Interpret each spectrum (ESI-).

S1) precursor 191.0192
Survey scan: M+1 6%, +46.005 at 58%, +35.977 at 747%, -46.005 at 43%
# 0-4%
89.023; 147.029; 67.018; 115.003
# 4-15%
57.033 [C3H5O- (C3H2O6 lost)]; 85.028 [C4H5O2- (C2H2O5 lost)]; 83.013 [C4H3O2- (C2H4O5 lost)]; 101.023 [C4H5O3- (C2H2O4 lost)]; 58.958; 87.924; 191.019 [precursor]; 142.998 [C5H3O5- (CH4O2 lost)]; 73.028 [C3H5O2- (C3H2O5 lost)]
# 15-50%
71.013 [C3H3O2- (C3H4O5 lost)]; 111.008 [C5H3O3- (CH4O4 lost)]; 99.008 [C4H3O3- (C2H4O4 lost)]; 146.938; 129.018 [C5H5O4- (CH2O3 lost)]; 59.013 [C2H3O2- (C4H4O5 lost)]; 87.008 [C3H3O3- (C3H4O4 lost)]
# 50-100%
102.948; 112.987 [C4HO4- (C2H6O3 lost)]
Annotation: Composition C6H7O7-; not identified further. It comes off at 265 s. Energy setting: 30.

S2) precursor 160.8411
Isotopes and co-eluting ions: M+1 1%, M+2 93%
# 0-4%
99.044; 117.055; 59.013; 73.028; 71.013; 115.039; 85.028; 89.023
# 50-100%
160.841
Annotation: Unassigned. It comes off at 265 s. Energy setting: 30.

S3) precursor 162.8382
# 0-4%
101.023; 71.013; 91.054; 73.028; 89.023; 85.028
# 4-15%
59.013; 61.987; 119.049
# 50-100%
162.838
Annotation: Unassigned. It comes off at 266 s. Energy setting: 30.

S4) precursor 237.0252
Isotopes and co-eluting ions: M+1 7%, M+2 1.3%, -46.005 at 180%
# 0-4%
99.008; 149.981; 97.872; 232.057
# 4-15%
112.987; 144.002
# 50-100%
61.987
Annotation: Likely inorganic or metal-containing ion. It comes off at 266 s. Energy setting: 30.

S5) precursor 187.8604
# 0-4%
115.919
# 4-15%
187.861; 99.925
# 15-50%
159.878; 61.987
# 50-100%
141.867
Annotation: Likely inorganic or metal-containing ion. It comes off at 266 s. Energy setting: 30.

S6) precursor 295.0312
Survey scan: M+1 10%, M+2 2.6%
# 15-50%
59.013 [C2H3O2-]
# 50-100%
103.003 [C3H3O4- (C6H8O7 lost)]
Annotation: Best ion formula, uncertain: C9H11O11-. This scan alone may not settle the call. It comes off at 267 s. Energy setting: 30.
Chance of each structure for C9H12O11 [M-H]-: O=C1OC(O)(CO)C(=O)OC(O)(CO)C(=O)OC1CO 0.10; O=COC1OC(OC(C(=O)O)C(=O)O)C(O)C(O)C1O 0.05; something else 0.85

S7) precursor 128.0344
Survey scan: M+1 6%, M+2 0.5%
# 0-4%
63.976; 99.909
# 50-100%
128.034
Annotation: Composition C5H6NO3-; not identified further. This scan alone may not settle the call. It comes off at 267 s. Energy setting: 30.

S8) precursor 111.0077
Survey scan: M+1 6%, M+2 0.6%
# 15-50%
55.018 [C3H3O- (C2O2 lost)]; 111.008 [precursor]
# 50-100%
83.013 [C4H3O2- (CO lost)]
Annotation: Likely formula C5H4O3 ([M-H]-, ion C5H3O3-). This scan alone may not settle the call. It comes off at 267 s. Energy setting: 30.

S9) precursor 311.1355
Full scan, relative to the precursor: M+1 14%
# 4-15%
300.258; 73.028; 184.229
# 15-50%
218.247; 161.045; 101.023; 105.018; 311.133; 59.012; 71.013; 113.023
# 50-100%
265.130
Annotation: Composition C12H23O9-; not identified further. It comes off at 268 s. Energy setting: 30.

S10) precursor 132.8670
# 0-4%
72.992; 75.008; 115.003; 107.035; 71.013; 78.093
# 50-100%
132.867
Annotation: No confident match or formula. It comes off at 268 s. Energy setting: 30.

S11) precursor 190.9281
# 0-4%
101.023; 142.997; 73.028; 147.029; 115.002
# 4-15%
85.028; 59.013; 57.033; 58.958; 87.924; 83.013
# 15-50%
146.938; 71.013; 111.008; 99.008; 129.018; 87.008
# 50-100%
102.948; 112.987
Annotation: Likely inorganic or metal-containing ion. This scan alone may not settle the call. The spectrum may be mixed. It comes off at 268 s. Energy setting: 30.

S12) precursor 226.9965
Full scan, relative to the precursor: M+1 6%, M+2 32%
# 4-15%
71.013 [C3H3O2- (C3H5ClO5 lost)]; 226.997 [precursor]; 85.028 [C4H5O2- (C2H3ClO5 lost)]; 83.013 [C4H3O2- (C2H5ClO5 lost)]; 142.998 [C5H3O5- (CH5ClO2 lost)]; 191.020 [C6H7O7- (HCl lost)]; 73.028 [C3H5O2- (C3H3ClO5 lost)]
# 15-50%
111.008 [C5H3O3- (CH5ClO4 lost)]; 173.009 [C6H5O6- (H3ClO lost)]; 129.019 [C5H5O4- (CH3ClO3 lost)]; 57.033 [C3H5O- (C3H3ClO6 lost)]
# 50-100%
99.008 [C4H3O3- (C2H5ClO4 lost)]; 112.987 [C4HO4- (C2H7ClO3 lost)]
Annotation: Likely formula C6H9ClO7 ([M-H]-, ion C6H8ClO7-). It comes off at 268 s. Energy setting: 30.
Chance of each structure: O=C1OC(C(O)CO)C2(O)OC12O as [M+Cl]- 0.08; 5-[(1S)-1,2-dihydroxyethyl]-4-hydroperoxyoxolane-2,3-dione, O=C1OC(C(O)CO)C(OO)C1=O as [M+Cl]- 0.07; 5-[(1S)-1,2-dihydroxyethyl]-3,3-dihydroxyoxolane-2,4-dione, O=C1OC(C(O)CO)C(=O)C1(O)O as [M+Cl]- 0.06; O=C(O)C(O)C(O)C(Cl)C(O)C(=O)O as [M-H]- (in silico) 0.04; something else 0.75

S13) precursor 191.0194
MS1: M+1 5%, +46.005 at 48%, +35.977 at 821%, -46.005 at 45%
# 0-4%
142.998; 147.029; 73.028; 115.002; 67.018
# 4-15%
87.008 [C3H3O3- (C3H4O4 lost)]; 59.013 [C2H3O2- (C4H4O5 lost)]; 57.033 [C3H5O- (C3H2O6 lost)]; 85.028 [C4H5O2- (C2H2O5 lost)]; 58.958; 87.924; 83.013 [C4H3O2- (C2H4O5 lost)]; 191.019 [precursor]; 101.023 [C4H5O3- (C2H2O4 lost)]
# 15-50%
146.938; 111.008 [C5H3O3- (CH4O4 lost)]; 71.013 [C3H3O2- (C3H4O5 lost)]; 99.008 [C4H3O3- (C2H4O4 lost)]; 129.018 [C5H5O4- (CH2O3 lost)]
# 50-100%
102.948; 112.987 [C4HO4- (C2H6O3 lost)]
Annotation: Composition C6H7O7-; not identified further. It comes off at 268 s. Energy setting: 30.

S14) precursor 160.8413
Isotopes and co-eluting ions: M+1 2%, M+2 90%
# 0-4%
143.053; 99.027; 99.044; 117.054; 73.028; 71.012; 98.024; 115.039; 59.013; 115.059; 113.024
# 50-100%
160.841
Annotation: Unknown. It comes off at 269 s. Energy setting: 30.

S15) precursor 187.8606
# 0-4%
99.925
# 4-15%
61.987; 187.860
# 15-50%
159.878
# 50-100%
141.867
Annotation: Likely inorganic or metal-containing ion. It comes off at 270 s. Energy setting: 30.

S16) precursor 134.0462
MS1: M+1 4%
# 4-15%
92.024 [C4H2N3- (CH2N2 lost)]
# 15-50%
107.035 [C4H3N4- (HCN lost)]
# 50-100%
134.046 [precursor]
Annotation: [M-H]- of C5H5N5; best candidate, uncertain: Adenine, Nc1nc[nH]c2ncnc1-2. This scan alone may not settle the call. It comes off at 271 s. Energy setting: 30.
Chance of each structure for C5H5N5 [M-H]-: Adenine, Nc1nc[nH]c2ncnc1-2 0.64; 3H-imidazo[4,5-b]pyrazin-5-amine, Nc1cnc2nc[nH]c2n1 0.05; 2-Aminopurine, Nc1ncc2[nH]cnc2n1 0.04; 4-amino-1H-imidazole-5-carboximidoyl isocyanide, [C-]#[N+]C(=N)c1[nH]cnc1N 0.04; something else 0.23

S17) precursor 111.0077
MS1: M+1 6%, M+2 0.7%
# 15-50%
55.018 [C3H3O- (C2O2 lost)]; 111.008 [precursor]
# 50-100%
83.013 [C4H3O2- (CO lost)]
Annotation: Likely formula C5H4O3 ([M-H]-, ion C5H3O3-). This scan alone may not settle the call. It comes off at 271 s. Energy setting: 30.

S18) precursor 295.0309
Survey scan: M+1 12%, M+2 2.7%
# 0-4%
217.179
# 15-50%
59.013 [C2H3O2-]
# 50-100%
103.003 [C3H3O4- (C6H8O7 lost)]
Annotation: Best ion formula, uncertain: C9H11O11-. This scan alone may not settle the call. It comes off at 271 s. Energy setting: 30.
Chance of each structure for C9H12O11 [M-H]-: O=C1OC(O)(CO)C(=O)OC(O)(CO)C(=O)OC1CO 0.10; O=COC1OC(OC(C(=O)O)C(=O)O)C(O)C(O)C1O 0.05; something else 0.85

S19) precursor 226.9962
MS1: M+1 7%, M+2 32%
# 0-4%
101.023
# 4-15%
57.033 [C3H5O- (C3H3ClO6 lost)]; 226.996 [precursor]; 85.028 [C4H5O2- (C2H3ClO5 lost)]; 83.013 [C4H3O2- (C2H5ClO5 lost)]; 142.998 [C5H3O5- (CH5ClO2 lost)]; 73.028 [C3H5O2- (C3H3ClO5 lost)]; 191.020 [C6H7O7- (HCl lost)]
# 15-50%
111.008 [C5H3O3- (CH5ClO4 lost)]; 173.009 [C6H5O6- (H3ClO lost)]; 129.018 [C5H5O4- (CH3ClO3 lost)]; 71.013 [C3H3O2- (C3H5ClO5 lost)]
# 50-100%
99.008 [C4H3O3- (C2H5ClO4 lost)]; 112.987 [C4HO4- (C2H7ClO3 lost)]
Annotation: Likely formula C6H9ClO7 ([M-H]-, ion C6H8ClO7-). It comes off at 271 s. Energy setting: 30.
Chance of each structure: O=C1OC(C(O)CO)C2(O)OC12O as [M+Cl]- 0.08; 5-[(1S)-1,2-dihydroxyethyl]-4-hydroperoxyoxolane-2,3-dione, O=C1OC(C(O)CO)C(OO)C1=O as [M+Cl]- 0.07; 5-[(1S)-1,2-dihydroxyethyl]-3,3-dihydroxyoxolane-2,4-dione, O=C1OC(C(O)CO)C(=O)C1(O)O as [M+Cl]- 0.06; O=C(O)C(O)C(O)C(Cl)C(O)C(=O)O as [M-H]- (in silico) 0.04; something else 0.75

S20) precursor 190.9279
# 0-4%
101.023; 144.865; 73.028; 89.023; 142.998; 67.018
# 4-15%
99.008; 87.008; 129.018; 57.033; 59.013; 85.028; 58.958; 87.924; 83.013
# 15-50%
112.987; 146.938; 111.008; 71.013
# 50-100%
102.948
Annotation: Likely inorganic or metal-containing ion. The spectrum may be mixed. It comes off at 272 s. Energy setting: 30.

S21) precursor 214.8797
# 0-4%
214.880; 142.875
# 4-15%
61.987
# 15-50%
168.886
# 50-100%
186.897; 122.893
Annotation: Likely inorganic or metal-containing ion. It comes off at 272 s. Energy setting: 30.

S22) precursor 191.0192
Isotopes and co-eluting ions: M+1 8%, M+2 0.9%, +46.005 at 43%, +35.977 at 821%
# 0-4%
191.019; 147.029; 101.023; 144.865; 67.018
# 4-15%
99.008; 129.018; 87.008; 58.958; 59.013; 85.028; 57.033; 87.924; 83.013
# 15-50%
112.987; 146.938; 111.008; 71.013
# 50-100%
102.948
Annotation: Composition C6H7O7-; not identified further. Some main peaks are unassigned, so the spectrum may be mixed. It comes off at 272 s. Energy setting: 30.

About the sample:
Organism or sample type: Arabidopsis thaliana
MS platform: Thermo Q Exactive HF hybrid Orbitrap
Method: HILIC amide, negative mode
Material: plant tissue
Data set: Arabidopsis Nit1 knockout metabolomics
